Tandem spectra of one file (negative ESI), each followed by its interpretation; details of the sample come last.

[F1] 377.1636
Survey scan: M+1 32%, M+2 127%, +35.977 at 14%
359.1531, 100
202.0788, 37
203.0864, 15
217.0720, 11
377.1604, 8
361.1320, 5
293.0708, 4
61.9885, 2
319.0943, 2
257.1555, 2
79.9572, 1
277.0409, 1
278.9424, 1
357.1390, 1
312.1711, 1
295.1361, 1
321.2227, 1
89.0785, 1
Precursor loses H2O to 359.1531. Candidate ion formulas, none certain: C17H29O7S-, score 0.84. The first would be C17H30O7S as [M-H]-. Assuming C17H29O7S-: assigned ions: 361.1320 C16H25O7S-, 359.1531 C17H27O6S-, 293.0708 C11H17O7S-, 217.0720 C9H13O6-. Observed at 1.0 min. CE 33.

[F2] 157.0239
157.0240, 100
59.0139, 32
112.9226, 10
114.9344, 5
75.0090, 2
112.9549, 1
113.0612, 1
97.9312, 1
By mass alone: 75.0090 C2H3O3-, 59.0139 C2H3O2-. Observed at 1.0 min. CE 33.

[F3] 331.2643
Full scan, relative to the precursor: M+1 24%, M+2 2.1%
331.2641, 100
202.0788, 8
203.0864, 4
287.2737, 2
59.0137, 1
The ion is C22H35O2-. Observed at 1.1 min. CE 33.

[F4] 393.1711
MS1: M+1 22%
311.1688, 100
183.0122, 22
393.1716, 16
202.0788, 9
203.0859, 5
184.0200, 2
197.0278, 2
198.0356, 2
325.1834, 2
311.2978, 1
[M-H+HCOONa]- of C18H30O3S; a weak lead is 4-dodecan-6-ylbenzenesulfonic acid, CCCCCCC(CCCCC)c1ccc(S(=O)(=O)O)cc1 or something close to it. This ion alone may not settle the call. Estimated probability 0.51. Observed at 1.0 min. CE 33.
Fragment ions: m/z 183.0122 C8H7O3S- | m/z 311.1688 C17H27O3S- | m/z 393.1716 C19H30NaO5S- (precursor)

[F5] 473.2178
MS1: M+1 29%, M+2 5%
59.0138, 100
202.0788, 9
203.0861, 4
Best ion formula, uncertain: C26H33O8-. Estimated probability 0.88. Observed at 1.0 min. CE 33.
Fragment ions: m/z 59.0138 C2H3O2-
Structure candidates for C24H30O6 [M+CH3COO]-, most likely first: CC(=O)OCC(=O)C1(O)C(C)CC2C3CCC4=CC(=O)C=CC4(C)C3C(=O)CC21C: 0.14 | other: 0.86

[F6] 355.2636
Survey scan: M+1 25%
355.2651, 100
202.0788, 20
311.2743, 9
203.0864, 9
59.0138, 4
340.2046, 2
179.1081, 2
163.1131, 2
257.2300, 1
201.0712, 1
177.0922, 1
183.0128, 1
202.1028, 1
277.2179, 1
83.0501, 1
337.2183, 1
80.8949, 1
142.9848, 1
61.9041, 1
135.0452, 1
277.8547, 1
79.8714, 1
Precursor loses CO2 to 311.2743. By mass alone: 163.1131 C11H15O-, 59.0138 C2H3O2-. Observed at 1.1 min. CE 33.

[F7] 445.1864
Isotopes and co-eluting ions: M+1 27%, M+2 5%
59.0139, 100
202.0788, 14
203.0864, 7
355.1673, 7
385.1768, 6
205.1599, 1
Best ion formula, uncertain: C24H29O8-. Estimated probability 0.54. Observed at 1.1 min. CE 33.
Fragment ions: m/z 59.0139 C2H3O2-

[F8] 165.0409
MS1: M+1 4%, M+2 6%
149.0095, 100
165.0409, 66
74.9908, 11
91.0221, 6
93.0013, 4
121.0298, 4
Candidate ion formulas, none certain: C6H13OS2-, score 0.45. Observed at 1.0 min. CE 33.

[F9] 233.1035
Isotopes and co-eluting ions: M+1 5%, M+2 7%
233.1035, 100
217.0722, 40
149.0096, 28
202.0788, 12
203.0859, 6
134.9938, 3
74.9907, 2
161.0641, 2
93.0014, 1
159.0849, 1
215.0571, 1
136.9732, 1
Candidate ion formulas, none certain: C11H21OS2-, score 0.61. The first would be C11H22OS2 as [M-H]-. Assuming C11H21OS2-: main product ions: 217.0722 C10H17OS2-, 149.0096 C5H9OS2-, 134.9938 C4H7OS2-, 74.9907 C2H3OS-. Observed at 1.0 min. CE 33.

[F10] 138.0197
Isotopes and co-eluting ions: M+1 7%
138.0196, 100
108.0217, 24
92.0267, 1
[M-H]- of C6H5NO3; best candidate, uncertain: 4-Nitrophenol, O=[N+]([O-])c1ccc(O)cc1. Observed at 1.1 min. CE 33.

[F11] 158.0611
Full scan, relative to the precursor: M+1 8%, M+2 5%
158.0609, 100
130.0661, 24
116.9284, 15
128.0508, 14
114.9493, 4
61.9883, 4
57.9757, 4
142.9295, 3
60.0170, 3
Best ion formula, uncertain: C10H8NO-. The call may need more than this one scan. Estimated probability 0.84. Observed at 1.0 min. CE 33.
Fragment ions: m/z 128.0508 C9H6N- | m/z 130.0661 C9H8N- | m/z 158.0609 C10H8NO- (precursor)

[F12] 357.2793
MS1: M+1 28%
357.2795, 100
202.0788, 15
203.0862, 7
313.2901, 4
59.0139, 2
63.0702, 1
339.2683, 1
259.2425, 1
The ion is C24H37O2-. Observed at 1.1 min. CE 33.

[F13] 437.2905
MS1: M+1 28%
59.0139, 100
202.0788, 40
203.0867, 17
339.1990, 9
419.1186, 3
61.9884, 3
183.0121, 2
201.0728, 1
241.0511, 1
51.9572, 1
By mass alone: 59.0139 C2H3O2-. Candidate ion formulas, none certain: C25H41O6-, score 0.81. Observed at 1.0 min. CE 33.

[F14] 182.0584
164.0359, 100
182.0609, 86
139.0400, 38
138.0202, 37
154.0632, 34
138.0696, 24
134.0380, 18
Reads as metal adduct ion. Estimated probability 0.53. Observed at 1.1 min. CE 33.

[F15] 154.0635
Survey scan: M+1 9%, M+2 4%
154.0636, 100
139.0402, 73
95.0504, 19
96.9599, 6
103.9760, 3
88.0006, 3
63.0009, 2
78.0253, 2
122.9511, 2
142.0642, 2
Candidate ion formulas, none certain: C4H13NO3P-, score 0.58. Observed at 1.1 min. CE 33.

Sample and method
Instrument: Thermo Orbitrap Exploris 120
Preparation in this study: 25 mg colon homogenized in cold 80% methanol, dried, reconstituted; HILIC (BEH Amide) LC on Orbitrap Exploris 120, negative ESI, m/z 70-1050; pooled QC injected every 10 runs.
Run type: pooled QC
Sample: material: Colon; chromatography: HILIC; ACQUITY UPLC BEH Amide (150 x 2.1 mm, 1.7 μm)
Title: The colon tissues from TIGARf/f mice,DSS-induced TIGARf/f mice,TIGARf/fVil1-Cre mice and DSS-induced TIGARf/fVil1-Cre mice
Accession: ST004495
